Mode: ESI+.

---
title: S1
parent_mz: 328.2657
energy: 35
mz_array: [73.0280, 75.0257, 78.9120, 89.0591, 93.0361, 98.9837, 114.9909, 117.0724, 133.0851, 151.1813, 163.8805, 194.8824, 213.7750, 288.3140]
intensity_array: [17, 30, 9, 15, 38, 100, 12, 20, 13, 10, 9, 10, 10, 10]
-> Formula: undetermined. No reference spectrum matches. The spectrum may be mixed. Observed at 14.5 min.

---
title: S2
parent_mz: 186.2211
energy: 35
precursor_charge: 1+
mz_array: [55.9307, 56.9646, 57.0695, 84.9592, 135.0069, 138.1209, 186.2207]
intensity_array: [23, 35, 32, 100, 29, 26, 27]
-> Tentative composition C12H28N+. Much of the strong signal is not assigned to this ion. Observed at 14.5 min.

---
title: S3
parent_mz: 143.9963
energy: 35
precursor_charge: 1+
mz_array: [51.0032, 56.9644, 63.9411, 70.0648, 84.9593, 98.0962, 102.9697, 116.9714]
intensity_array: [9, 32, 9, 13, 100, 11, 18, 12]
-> Reads as inorganic or metal-containing ion. This scan alone may not settle the call. Observed at 14.5 min.

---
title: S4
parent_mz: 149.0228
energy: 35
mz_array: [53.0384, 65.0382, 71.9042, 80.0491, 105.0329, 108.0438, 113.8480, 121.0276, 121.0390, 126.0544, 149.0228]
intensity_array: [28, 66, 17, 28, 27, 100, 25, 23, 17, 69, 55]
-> The ion is C8H5O3+. This scan alone may not settle the call. Much of the strong signal is not assigned to this ion. The spectrum may be mixed. Observed at 14.5 min.

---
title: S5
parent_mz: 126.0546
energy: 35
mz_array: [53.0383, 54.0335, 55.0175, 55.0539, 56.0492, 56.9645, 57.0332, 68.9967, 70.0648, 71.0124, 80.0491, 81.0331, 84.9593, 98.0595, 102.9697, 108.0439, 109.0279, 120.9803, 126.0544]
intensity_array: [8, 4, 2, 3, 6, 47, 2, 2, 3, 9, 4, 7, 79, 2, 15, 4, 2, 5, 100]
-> The ion is C6H8NO2+. Much of the strong signal is not assigned to this ion. The spectrum may be mixed. Observed at 14.5 min.

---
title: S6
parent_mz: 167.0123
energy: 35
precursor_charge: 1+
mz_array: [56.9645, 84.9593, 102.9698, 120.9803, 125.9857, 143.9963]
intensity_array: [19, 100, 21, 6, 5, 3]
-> Reads as inorganic or metal-containing ion. Observed at 14.5 min.

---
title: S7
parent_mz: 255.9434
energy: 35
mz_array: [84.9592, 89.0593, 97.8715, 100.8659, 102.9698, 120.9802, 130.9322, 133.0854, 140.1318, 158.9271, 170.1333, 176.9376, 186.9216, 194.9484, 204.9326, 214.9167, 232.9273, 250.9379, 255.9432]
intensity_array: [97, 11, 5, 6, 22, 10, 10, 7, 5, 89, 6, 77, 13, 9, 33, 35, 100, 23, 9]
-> Reads as inorganic or metal-containing ion. Observed at 14.5 min.

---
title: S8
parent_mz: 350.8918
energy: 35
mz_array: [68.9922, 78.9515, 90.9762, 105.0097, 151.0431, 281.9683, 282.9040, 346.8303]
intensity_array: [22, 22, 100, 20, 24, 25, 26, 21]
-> Reads as inorganic or metal-containing ion. Observed at 14.5 min.

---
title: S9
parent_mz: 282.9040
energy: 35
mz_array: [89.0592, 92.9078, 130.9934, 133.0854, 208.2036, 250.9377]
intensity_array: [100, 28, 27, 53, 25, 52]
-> Reads as inorganic or metal-containing ion. This scan alone may not settle the call. Observed at 14.5 min.

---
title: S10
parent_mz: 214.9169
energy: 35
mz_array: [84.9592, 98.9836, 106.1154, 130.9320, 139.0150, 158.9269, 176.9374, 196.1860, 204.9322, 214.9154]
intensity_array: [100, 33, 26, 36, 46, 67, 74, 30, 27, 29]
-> Reads as inorganic or metal-containing ion. Observed at 14.5 min.

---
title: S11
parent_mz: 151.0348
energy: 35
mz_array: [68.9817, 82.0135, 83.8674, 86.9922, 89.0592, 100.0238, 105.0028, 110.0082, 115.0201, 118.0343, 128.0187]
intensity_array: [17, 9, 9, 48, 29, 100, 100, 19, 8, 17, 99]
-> Likely magnesium adduct ion: MgC5H7N2O2+. The spectrum may be mixed. Observed at 14.5 min.

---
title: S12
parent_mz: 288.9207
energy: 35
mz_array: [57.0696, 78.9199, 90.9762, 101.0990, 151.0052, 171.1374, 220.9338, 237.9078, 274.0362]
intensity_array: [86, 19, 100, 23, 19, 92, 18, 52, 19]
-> Formula: undetermined. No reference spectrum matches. Observed at 14.6 min.

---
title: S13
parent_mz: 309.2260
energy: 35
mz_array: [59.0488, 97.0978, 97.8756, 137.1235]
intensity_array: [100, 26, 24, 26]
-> Tentative composition C15H33O6+. Observed at 14.6 min.
Chance of each structure for C15H32O6 [M+H]+: PPG (5), CC(O)COC(C)COC(C)COC(C)COC(C)CO, p=42%; something else, p=58%
Assigned peaks: m/z 59.0488 C3H7O+

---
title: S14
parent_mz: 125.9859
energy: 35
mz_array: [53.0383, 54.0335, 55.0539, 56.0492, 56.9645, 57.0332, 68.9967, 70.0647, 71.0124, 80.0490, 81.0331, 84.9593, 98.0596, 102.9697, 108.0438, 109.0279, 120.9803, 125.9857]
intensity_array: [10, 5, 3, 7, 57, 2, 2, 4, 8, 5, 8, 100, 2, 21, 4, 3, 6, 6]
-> Likely calcium adduct ion: CaC3H4NO2+. The spectrum may be mixed. Observed at 14.6 min.

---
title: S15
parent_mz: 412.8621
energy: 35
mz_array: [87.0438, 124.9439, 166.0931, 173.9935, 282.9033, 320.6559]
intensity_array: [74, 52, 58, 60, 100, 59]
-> Reads as inorganic or metal-containing ion. This scan alone may not settle the call. Observed at 14.6 min.

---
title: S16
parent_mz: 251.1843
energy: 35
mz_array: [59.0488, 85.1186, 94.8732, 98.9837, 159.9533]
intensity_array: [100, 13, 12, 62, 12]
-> [M+H]+ of C12H26O5; best candidate, uncertain: Tetrapropylene glycol, CC(O)COC(C)COC(C)COC(C)CO. This scan alone may not settle the call. The spectrum may be mixed. Observed at 14.6 min.
Chance of each structure for C12H26O5 [M+H]+: Tetrapropylene glycol, CC(O)COC(C)COC(C)COC(C)CO, p=64%; CC(O)COC(C)COCC(C)OCC(C)O, p=3%; something else, p=33%
Assigned peaks: m/z 59.0488 C3H7O+

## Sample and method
Source: Homo sapiens
Instrument: Obitrap ID-X Tribrid
Clinical group: deceased body donor
Method: HILIC, positive ESI, metabolomics
Decomposition stage: Skeletonised
Time: 790 days post-mortem
Material: tibial bone
Dataset: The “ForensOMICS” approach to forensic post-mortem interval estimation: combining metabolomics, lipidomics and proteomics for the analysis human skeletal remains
